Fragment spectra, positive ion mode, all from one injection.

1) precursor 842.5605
842.5610	999	C45H80NO13+ (precursor)
91.0547	428	C7H7+
89.0602	373
87.0446	306	C4H7O2+
105.0701	181	C8H9+
133.0861	150
219.1743	93	C15H23O+
107.0498	51	C7H7O+
117.0704	50	C9H9+
133.0651	50	C9H9O+
79.0549	47	C6H7+
121.0653	26	C8H9O+
277.2173	25	C18H29O2+
81.0704	25	C6H9+
ID: Likely formula C45H76O13 ([M+NH4]+, ion C45H80NO13+). (p = 0.74). It comes off at 12.7 min.

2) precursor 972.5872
307.2263	999	C19H31O3+
599.4299	959	C37H59O6+
581.4193	720	C37H57O5+
81.0704	539	C6H9+
613.4475	506	C38H61O6+
972.5879	444	C50H86NO17+ (precursor)
275.2001	427	C18H27O2+
79.0548	410	C6H7+
93.0704	384	C7H9+
631.4553	327
91.0547	263	C7H7+
95.0859	243	C7H11+
105.0703	231	C8H9+
119.0856	170	C9H11+
ID: Tentative composition C50H86NO17+. (p = 0.70). It comes off at 12.7 min.

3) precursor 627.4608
627.4627	999	C39H63O6+ (precursor)
81.0704	481	C6H9+
609.4514	436	C39H61O5+
67.0549	303	C5H7+
93.0703	255	C7H9+
95.0858	241	C7H11+
79.0547	227	C6H7+
91.0546	214	C7H7+
119.0855	194	C9H11+
335.2572	183
107.0858	173	C8H11+
105.0700	166	C8H9+
55.0551	165	C4H7+
69.0706	134	C5H9+
ID: Tentative composition C39H63O6+. (p = 0.76). It comes off at 12.7 min.

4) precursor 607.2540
607.2545	999	C35H35N4O6+ (precursor)
547.2339	302	C33H31N4O4+
548.2363	53
579.2586	32
519.2403	31	C32H31N4O3+
447.2171	22
403.1923	18
431.1859	18
446.2096	18
419.2273	15
389.1763	10
475.2108	10
417.1654	8
445.2031	8
ID: Tentative composition C35H35N4O6+. This spectrum alone may not be enough to confirm it. (p = 0.69). It comes off at 12.7 min.

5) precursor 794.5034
597.4142	999	C37H57O6+
291.1953	544	C18H27O3+
307.2264	490	C19H31O3+
67.0549	307	C5H7+
79.0548	289	C6H7+
365.2318	261	C21H33O5+
93.0704	245	C7H9+
81.0704	225	C6H9+
69.0706	187	C5H9+
121.1014	143	C9H13+
95.0858	143	C7H11+
91.0546	127	C7H7+
598.4188	125
107.0860	107	C8H11+
ID: Likely formula C43H68O12 ([M+NH4]+, ion C43H72NO12+). (p = 0.90). It comes off at 12.8 min.

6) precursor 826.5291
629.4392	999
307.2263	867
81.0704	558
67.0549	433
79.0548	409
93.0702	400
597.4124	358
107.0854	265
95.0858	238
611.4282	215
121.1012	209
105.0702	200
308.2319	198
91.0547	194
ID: Small ions: 121.1012 C9H13+, 107.0854 C8H11+, 105.0702 C8H9+, 95.0858 C7H11+, 93.0702 C7H9+, 91.0547 C7H7+, 81.0704 C6H9+, 79.0548 C6H7+. Often a marker: 91.0547 (benzyl or tropylium); isomers are possible. It comes off at 12.8 min.

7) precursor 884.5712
81.0704	999	C6H9+
275.2004	832	C18H27O2+
884.5716	818	C47H82NO14+ (precursor)
655.4556	798
381.2634	624	C22H37O5+
623.4315	540
79.0548	489	C6H7+
641.4393	390
105.0701	372	C8H9+
67.0550	370	C5H7+
349.2381	347	C21H33O4+
673.4688	336	C40H65O8+
95.0862	328	C7H11+
91.0546	327	C7H7+
ID: Tentative composition C47H82NO14+. (p = 0.83). It comes off at 12.8 min.

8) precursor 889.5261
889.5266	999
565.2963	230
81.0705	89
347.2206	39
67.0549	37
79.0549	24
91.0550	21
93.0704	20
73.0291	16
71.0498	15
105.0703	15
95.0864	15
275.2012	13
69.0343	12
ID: Tentative composition C47H78NaO14+. This ion alone may not settle the call. It comes off at 12.8 min.

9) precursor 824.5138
627.4250	999	C38H59O7+
307.2264	940	C19H31O3+
395.2423	465	C22H35O6+
81.0704	423	C6H9+
67.0550	355	C5H7+
79.0548	352	C6H7+
595.3979	338
93.0704	337	C7H9+
613.4109	330	C37H57O7+
645.4371	293	C38H61O8+
824.5091	234	C44H74NO13+ (precursor)
105.0703	198	C8H9+
91.0548	191	C7H7+
107.0860	176	C8H11+
ID: Tentative composition C44H74NO13+. This ion alone may not settle the call. (p = 0.72). It comes off at 12.8 min.

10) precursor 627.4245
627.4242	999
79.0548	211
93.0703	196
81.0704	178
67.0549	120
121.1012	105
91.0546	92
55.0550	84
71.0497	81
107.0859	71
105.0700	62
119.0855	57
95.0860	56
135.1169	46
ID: Ranked ion formulas (unconfirmed): C38H59O7+, score 0.74. The first would be C38H58O7 as [M+H]+. Under C38H59O7+: fragment formulas: 135.1169 C10H15+, 121.1012 C9H13+, 119.0855 C9H11+, 107.0859 C8H11+, 105.0700 C8H9+, 95.0860 C7H11+, 93.0703 C7H9+, 91.0546 C7H7+, 81.0704 C6H9+, 79.0548 C6H7+, 71.0497 C4H7O+, 67.0549 C5H7+, 55.0550 C4H7+. It comes off at 12.8 min.

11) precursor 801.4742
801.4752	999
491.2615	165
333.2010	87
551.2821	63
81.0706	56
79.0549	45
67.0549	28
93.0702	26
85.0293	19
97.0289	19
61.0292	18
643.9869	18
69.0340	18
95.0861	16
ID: Small ions: 97.0289 C5H5O2+, 95.0861 C7H11+, 93.0702 C7H9+, 69.0340 C4H5O+. It comes off at 12.9 min.

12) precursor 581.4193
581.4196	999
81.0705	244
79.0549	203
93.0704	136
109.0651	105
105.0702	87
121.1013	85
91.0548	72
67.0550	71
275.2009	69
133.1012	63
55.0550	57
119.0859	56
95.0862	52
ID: Ranked ion formulas (unconfirmed): C37H57O5+, score 0.81. Under C37H57O5+: fragment formulas: 275.2009 C18H27O2+, 133.1012 C10H13+, 121.1013 C9H13+, 119.0859 C9H11+, 109.0651 C7H9O+, 105.0702 C8H9+, 95.0862 C7H11+, 93.0704 C7H9+, 91.0548 C7H7+, 81.0705 C6H9+, 79.0549 C6H7+, 67.0550 C5H7+, 55.0550 C4H7+. It comes off at 12.9 min.

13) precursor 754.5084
754.5072	999	C41H72NO11+ (precursor)
91.0547	735	C7H7+
89.0601	503
57.0707	315	C4H9+
87.0446	256	C4H7O2+
105.0701	252	C8H9+
133.0860	225
107.0495	107	C7H7O+
219.1747	100	C15H23O+
117.0701	83	C9H9+
133.0653	77	C9H9O+
131.0707	39	C6H11O3+
135.0804	35	C9H11O+
177.1119	27
ID: Likely formula C41H68O11 ([M+NH4]+, ion C41H72NO11+). (p = 0.80). It comes off at 12.9 min.

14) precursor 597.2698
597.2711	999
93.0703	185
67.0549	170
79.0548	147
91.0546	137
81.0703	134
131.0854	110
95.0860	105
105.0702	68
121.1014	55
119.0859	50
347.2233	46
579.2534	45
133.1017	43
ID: Small ions: 133.1017 C10H13+, 131.0854 C10H11+, 121.1014 C9H13+, 119.0859 C9H11+, 105.0702 C8H9+, 95.0860 C7H11+, 93.0703 C7H9+, 91.0546 C7H7+, 81.0703 C6H9+, 79.0548 C6H7+. Often a marker: 91.0546 (benzyl or tropylium); isomers are possible. It comes off at 12.9 min.

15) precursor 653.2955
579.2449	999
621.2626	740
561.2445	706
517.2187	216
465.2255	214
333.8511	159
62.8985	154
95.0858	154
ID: Composition C37H41N4O7+; not identified further. This scan alone may not settle the call. It comes off at 12.9 min.

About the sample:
Run type: pooled QC
Title: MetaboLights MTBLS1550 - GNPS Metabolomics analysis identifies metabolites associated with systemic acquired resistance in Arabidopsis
Tags: GNPS Metabolomics MetaboLights
